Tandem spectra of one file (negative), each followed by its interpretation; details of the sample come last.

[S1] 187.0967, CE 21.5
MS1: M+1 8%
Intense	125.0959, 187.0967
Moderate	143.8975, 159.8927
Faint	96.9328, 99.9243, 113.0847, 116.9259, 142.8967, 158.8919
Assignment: Reads as inorganic or metal-containing ion. This scan alone may not settle the call. Retention time: 12.2 min.

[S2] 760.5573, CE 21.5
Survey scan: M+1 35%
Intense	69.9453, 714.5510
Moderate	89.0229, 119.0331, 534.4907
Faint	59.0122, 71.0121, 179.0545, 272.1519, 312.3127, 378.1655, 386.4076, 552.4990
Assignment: Tentative composition C41H78NO11-. This scan alone may not settle the call. Retention time: 12.2 min.
Fragment ions: 714.5510: C40H76NO9- loss of CH2O2; 552.4990: C34H66NO4-

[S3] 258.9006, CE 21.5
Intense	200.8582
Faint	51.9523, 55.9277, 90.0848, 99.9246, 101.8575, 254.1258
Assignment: Reads as inorganic or metal-containing ion. This scan alone may not settle the call. Retention time: 12.2 min.

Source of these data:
Species: Solanum lycopersicum
Instrument: Thermo Q Exactive Plus Orbitrap
Preparation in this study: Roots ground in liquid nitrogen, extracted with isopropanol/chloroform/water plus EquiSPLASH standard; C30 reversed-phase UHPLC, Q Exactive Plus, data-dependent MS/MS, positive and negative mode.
This injection: method: C30 reversed phase, negative mode; strain: Moneymaker; treatment: hypoxia (48 h waterlogging); material: roots; extract: isopropanol/chloroform/methanol lipid extraction
Dataset: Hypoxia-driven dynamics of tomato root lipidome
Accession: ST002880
